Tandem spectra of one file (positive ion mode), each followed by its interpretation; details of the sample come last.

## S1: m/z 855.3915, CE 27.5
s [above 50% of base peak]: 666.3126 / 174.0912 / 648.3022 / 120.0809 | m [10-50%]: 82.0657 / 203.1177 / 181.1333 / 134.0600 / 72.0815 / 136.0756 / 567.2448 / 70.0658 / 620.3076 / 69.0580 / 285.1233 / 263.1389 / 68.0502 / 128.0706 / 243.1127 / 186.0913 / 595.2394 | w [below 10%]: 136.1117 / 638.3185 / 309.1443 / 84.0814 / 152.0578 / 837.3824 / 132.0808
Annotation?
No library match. No confident formula. Small ions: 174.0912 C11H12NO+, 136.0756 C8H10NO+, 134.0600 C8H8NO+, 132.0808 C9H10N+, 128.0706 C6H10NO2+, 120.0809 C8H10N+, 84.0814 C5H10N+, 82.0657 C5H8N+.

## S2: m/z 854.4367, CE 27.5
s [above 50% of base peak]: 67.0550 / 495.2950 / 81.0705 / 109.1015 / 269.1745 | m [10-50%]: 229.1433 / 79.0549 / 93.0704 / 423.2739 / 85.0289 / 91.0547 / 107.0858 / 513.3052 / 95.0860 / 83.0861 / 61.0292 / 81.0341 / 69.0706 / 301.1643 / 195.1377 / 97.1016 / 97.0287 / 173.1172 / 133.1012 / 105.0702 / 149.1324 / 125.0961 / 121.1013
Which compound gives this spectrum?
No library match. No confident formula. Small ions: 173.1172 C9H17O3+, 149.1324 C11H17+, 133.1012 C10H13+, 125.0961 C8H13O+, 121.1013 C9H13+, 109.1015 C8H13+, 107.0858 C8H11+, 105.0702 C8H9+, 97.1016 C7H13+, 97.0287 C5H5O2+, 95.0860 C7H11+, 93.0704 C7H9+, 91.0547 C7H7+, 85.0289 C4H5O2+, 83.0861 C6H11+, 81.0705 C6H9+, 81.0341 C5H5O+, 79.0549 C6H7+.

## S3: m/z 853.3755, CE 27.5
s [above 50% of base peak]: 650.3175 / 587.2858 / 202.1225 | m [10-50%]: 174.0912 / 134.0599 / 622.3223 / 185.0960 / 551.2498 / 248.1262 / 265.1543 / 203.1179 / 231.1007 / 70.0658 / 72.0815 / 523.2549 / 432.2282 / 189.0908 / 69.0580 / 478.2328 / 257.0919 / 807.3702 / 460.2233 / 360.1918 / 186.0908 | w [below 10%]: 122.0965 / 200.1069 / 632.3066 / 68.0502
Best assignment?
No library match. No confident formula. Small ions: 174.0912 C11H12NO+, 134.0599 C8H8NO+, 122.0965 C8H12N+.

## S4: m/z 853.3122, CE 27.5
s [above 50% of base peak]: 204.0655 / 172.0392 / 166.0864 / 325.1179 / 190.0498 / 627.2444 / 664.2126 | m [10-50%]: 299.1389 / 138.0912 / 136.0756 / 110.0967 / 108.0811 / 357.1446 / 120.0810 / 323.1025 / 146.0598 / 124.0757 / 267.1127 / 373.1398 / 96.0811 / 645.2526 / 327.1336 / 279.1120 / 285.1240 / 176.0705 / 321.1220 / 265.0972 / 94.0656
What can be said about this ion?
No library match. No confident formula. Small ions: 138.0912 C8H12NO+, 136.0756 C8H10NO+, 124.0757 C7H10NO+, 120.0810 C8H10N+, 110.0967 C7H12N+, 108.0811 C7H10N+, 96.0811 C6H10N+, 94.0656 C6H8N+.

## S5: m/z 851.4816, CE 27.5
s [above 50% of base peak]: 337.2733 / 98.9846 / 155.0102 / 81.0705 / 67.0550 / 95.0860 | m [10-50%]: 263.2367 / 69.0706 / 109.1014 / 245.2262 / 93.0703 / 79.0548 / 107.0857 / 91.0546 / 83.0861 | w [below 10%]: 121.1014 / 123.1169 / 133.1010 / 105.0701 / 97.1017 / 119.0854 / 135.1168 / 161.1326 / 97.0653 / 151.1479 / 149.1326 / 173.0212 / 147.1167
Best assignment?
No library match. No confident formula. Small ions: 161.1326 C12H17+, 135.1168 C10H15+, 133.1010 C10H13+, 123.1169 C9H15+, 121.1014 C9H13+, 119.0854 C9H11+, 109.1014 C8H13+, 107.0857 C8H11+, 105.0701 C8H9+, 97.1017 C7H13+, 95.0860 C7H11+, 93.0703 C7H9+, 91.0546 C7H7+, 83.0861 C6H11+, 81.0705 C6H9+, 79.0548 C6H7+.

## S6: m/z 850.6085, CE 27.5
s [above 50% of base peak]: 89.0602 [C4H9O2+] / 133.0859 [C6H13O3+] | m [10-50%]: 71.0863 [C5H11+] / 85.1017 [C6H13+] / 177.1121 [C8H17O4+] / 87.0446 [C4H7O2+] / 59.0500 [C3H7O+] | w [below 10%]: 131.0702 [C6H11O3+] / 103.0757 [C5H11O2+] / 117.0912 [C6H13O2+] / 67.0550 [C5H7+] / 221.1387 [C10H21O5+] / 73.0655 [C4H9O+] / 175.0967 [C8H15O4+] / 130.0863 / 141.1634 / 99.1171 / 199.2053 / 243.2318 / 107.0706 / 109.1015 / 81.0705 / 850.6147 [C41H88NO16+ (precursor)] / 635.3804 / 73.0291 / 69.0706 / 219.1227 / 79.0550
What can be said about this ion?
[M+NH4]+ of C41H84O16; a weak lead is CCCCCCCCCCCOCCOCCOCCOCCOCCOCCOCCOCCOCCOCCOCCOCCOCCOCCOCCO or something close to it. Likely class: Organooxygen compounds. Confidence 0.52.
Candidates for C41H84O16 [M+NH4]+, with the chance of each: 0.40 CCCCCCCCCCCOCCOCCOCCOCCOCCOCCOCCOCCOCCOCCOCCOCCOCCOCCOCCO; 0.60 something else

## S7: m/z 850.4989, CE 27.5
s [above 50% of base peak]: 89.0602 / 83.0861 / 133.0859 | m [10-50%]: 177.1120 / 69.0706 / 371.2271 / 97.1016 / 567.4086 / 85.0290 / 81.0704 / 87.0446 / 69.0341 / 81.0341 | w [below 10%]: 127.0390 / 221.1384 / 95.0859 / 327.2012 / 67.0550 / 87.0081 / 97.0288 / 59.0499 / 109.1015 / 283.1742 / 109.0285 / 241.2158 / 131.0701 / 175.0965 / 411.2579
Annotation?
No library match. No confident formula. Small ions: 133.0859 C6H13O3+, 127.0390 C6H7O3+, 109.1015 C8H13+, 109.0285 C6H5O2+, 97.1016 C7H13+, 97.0288 C5H5O2+, 95.0859 C7H11+, 89.0602 C4H9O2+, 87.0446 C4H7O2+, 87.0081 C3H3O3+, 85.0290 C4H5O2+, 83.0861 C6H11+, 81.0704 C6H9+, 81.0341 C5H5O+.

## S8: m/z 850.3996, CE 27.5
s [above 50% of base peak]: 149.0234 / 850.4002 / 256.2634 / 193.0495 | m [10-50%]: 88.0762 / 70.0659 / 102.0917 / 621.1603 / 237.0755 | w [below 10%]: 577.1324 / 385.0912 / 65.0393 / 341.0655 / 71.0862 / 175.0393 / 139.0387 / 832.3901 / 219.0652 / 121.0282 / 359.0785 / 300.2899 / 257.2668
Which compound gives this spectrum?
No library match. No confident formula. Small ions: 149.0234 C8H5O3+, 102.0917 C5H12NO+, 88.0762 C4H10NO+.

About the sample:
Source given for the study: Passiflora edulis
MS platform: Q Exactive
Dataset: Reference metabolome of Passiflora edulis, several tissues, redundant spectra removed
